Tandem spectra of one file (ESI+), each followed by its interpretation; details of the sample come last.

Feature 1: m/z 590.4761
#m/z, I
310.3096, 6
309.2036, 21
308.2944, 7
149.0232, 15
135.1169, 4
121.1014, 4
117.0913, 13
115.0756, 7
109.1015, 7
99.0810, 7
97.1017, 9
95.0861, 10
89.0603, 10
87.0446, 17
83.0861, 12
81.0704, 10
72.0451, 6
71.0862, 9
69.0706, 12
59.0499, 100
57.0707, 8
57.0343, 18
Small ions: 117.0913 C6H13O2+, 115.0756 C6H11O2+, 109.1015 C8H13+, 99.0810 C6H11O+, 97.1017 C7H13+, 95.0861 C7H11+, 89.0603 C4H9O2+, 87.0446 C4H7O2+, 83.0861 C6H11+, 81.0704 C6H9+, 72.0451 C3H6NO+, 71.0862 C5H11+, 69.0706 C5H9+, 59.0499 C3H7O+, 57.0707 C4H9+, 57.0343 C3H5O+. Retention 2175 s.

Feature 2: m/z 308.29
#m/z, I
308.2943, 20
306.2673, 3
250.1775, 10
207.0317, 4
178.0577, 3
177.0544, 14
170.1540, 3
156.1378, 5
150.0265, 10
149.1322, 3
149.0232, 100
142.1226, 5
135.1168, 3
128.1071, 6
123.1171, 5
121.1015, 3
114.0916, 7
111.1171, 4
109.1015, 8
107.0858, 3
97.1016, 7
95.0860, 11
Small ions: 97.1016 C7H13+, 95.0860 C7H11+. Retention 2175 s.

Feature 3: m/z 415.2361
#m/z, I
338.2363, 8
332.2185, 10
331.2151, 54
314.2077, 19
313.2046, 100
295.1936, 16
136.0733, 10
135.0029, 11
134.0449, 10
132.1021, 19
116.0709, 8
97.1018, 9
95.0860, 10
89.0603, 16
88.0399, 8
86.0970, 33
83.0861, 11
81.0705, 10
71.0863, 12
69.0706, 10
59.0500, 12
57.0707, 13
Small ions: 132.1021 C6H14NO2+, 116.0709 C5H10NO2+, 97.1018 C7H13+, 95.0860 C7H11+, 89.0603 C4H9O2+, 88.0399 C3H6NO2+, 86.0970 C5H12N+, 83.0861 C6H11+, 81.0705 C6H9+, 71.0863 C5H11+, 69.0706 C5H9+, 59.0500 C3H7O+, 57.0707 C4H9+. Retention 2176 s.

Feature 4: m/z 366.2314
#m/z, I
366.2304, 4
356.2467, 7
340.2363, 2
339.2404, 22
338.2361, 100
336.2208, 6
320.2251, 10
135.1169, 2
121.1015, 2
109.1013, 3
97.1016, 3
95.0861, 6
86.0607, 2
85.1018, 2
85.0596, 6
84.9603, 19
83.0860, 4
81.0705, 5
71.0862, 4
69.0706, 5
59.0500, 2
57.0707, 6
Small ions: 95.0861 C7H11+, 69.0706 C5H9+, 57.0707 C4H9+. Retention 2176 s.

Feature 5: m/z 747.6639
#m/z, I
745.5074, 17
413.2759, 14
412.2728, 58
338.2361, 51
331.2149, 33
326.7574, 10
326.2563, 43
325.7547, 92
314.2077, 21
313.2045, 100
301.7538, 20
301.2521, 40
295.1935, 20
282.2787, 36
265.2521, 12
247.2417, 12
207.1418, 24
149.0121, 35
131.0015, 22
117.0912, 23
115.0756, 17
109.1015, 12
Small ions: 117.0912 C6H13O2+, 115.0756 C6H11O2+, 109.1015 C8H13+. Retention 2179 s.

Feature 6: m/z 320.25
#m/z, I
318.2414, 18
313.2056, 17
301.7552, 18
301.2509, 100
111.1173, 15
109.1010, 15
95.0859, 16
Small ions: 111.1173 C8H15+, 109.1010 C8H13+, 95.0859 C7H11+. Retention 2179 s.

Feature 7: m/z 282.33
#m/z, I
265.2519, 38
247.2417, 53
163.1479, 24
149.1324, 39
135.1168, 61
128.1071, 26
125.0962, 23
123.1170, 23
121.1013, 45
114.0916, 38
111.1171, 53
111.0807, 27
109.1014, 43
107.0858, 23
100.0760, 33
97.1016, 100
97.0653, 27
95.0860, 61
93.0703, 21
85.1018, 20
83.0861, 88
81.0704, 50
Small ions: 81.0704 C6H9+. Retention 2179 s.

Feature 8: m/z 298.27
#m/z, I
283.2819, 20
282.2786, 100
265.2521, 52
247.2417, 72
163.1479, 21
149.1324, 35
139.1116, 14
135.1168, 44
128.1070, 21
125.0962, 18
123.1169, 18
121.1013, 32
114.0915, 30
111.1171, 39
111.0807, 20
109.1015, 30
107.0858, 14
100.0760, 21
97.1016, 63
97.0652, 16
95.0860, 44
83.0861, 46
Small ions: 97.1016 C7H13+, 97.0652 C6H9O+, 95.0860 C7H11+, 83.0861 C6H11+. Retention 2180 s.

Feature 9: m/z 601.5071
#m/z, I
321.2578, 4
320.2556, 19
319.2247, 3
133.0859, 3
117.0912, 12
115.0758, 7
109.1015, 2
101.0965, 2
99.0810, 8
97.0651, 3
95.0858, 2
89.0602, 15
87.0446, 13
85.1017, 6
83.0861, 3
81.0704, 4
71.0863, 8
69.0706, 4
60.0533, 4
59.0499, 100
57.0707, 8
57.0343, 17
Small ions: 117.0912 C6H13O2+, 115.0758 C6H11O2+, 99.0810 C6H11O+, 89.0602 C4H9O2+, 87.0446 C4H7O2+, 85.1017 C6H13+, 71.0863 C5H11+, 59.0499 C3H7O+, 57.0707 C4H9+, 57.0343 C3H5O+. Retention 2180 s.

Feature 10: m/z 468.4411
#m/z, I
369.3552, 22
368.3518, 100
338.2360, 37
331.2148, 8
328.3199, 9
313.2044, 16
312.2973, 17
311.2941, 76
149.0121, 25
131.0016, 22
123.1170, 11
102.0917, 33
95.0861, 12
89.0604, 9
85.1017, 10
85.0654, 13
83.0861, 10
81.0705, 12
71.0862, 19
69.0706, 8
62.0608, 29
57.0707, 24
Small ions: 123.1170 C9H15+, 102.0917 C5H12NO+, 95.0861 C7H11+, 89.0604 C4H9O2+, 85.1017 C6H13+, 85.0654 C5H9O+, 83.0861 C6H11+, 81.0705 C6H9+, 71.0862 C5H11+, 69.0706 C5H9+, 62.0608 C2H8NO+, 57.0707 C4H9+. Retention 2181 s.

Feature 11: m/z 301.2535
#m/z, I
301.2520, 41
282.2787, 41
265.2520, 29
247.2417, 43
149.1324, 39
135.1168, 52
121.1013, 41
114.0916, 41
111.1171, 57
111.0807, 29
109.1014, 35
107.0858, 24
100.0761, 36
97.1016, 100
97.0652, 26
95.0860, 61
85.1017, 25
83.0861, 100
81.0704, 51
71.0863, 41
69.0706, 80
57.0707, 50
Small ions: 135.1168 C10H15+, 121.1013 C9H13+, 111.1171 C8H15+, 111.0807 C7H11O+, 109.1014 C8H13+, 107.0858 C8H11+, 100.0761 C5H10NO+, 97.1016 C7H13+, 97.0652 C6H9O+, 95.0860 C7H11+, 85.1017 C6H13+, 83.0861 C6H11+, 81.0704 C6H9+, 71.0863 C5H11+, 69.0706 C5H9+, 57.0707 C4H9+. Retention 2181 s.

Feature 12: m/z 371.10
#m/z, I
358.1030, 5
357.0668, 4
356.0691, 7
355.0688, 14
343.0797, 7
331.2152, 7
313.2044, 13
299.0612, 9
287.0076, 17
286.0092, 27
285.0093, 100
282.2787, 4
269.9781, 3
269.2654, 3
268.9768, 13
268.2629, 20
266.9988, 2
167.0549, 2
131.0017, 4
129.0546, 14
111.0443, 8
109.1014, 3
Likely siloxane background ion. Retention 2182 s.

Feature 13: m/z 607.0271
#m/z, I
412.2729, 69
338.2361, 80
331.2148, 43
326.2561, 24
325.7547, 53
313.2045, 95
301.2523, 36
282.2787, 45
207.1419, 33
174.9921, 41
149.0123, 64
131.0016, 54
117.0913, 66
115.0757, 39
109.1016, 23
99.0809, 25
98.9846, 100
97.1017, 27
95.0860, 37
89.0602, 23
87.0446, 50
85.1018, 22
Small ions: 117.0913 C6H13O2+, 115.0757 C6H11O2+, 109.1016 C8H13+, 99.0809 C6H11O+, 97.1017 C7H13+, 95.0860 C7H11+, 89.0602 C4H9O2+, 87.0446 C4H7O2+, 85.1018 C6H13+. Retention 2182 s.

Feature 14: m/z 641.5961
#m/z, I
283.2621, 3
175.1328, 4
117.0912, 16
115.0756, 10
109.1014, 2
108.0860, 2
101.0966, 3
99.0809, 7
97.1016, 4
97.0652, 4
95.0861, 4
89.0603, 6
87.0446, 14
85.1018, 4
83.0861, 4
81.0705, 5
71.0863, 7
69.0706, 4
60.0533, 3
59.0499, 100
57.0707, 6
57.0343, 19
Small ions: 117.0912 C6H13O2+, 115.0756 C6H11O2+, 99.0809 C6H11O+, 89.0603 C4H9O2+, 87.0446 C4H7O2+, 81.0705 C6H9+, 71.0863 C5H11+, 59.0499 C3H7O+, 57.0707 C4H9+, 57.0343 C3H5O+. Retention 2183 s.

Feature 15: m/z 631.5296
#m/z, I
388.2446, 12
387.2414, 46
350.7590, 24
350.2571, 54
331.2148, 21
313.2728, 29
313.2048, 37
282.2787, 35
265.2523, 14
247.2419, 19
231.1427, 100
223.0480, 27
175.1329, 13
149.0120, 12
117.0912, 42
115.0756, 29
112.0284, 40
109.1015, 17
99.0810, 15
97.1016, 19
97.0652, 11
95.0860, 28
Small ions: 117.0912 C6H13O2+, 115.0756 C6H11O2+, 109.1015 C8H13+, 99.0810 C6H11O+, 97.1016 C7H13+, 97.0652 C6H9O+, 95.0860 C7H11+. Retention 2183 s.

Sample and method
Organism: Theonella swinhoei
Mass spectrometer: Q Exactive
Preparation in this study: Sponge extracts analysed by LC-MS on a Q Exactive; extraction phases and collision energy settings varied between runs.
Study: Theonella swinhoei (white chemotype)
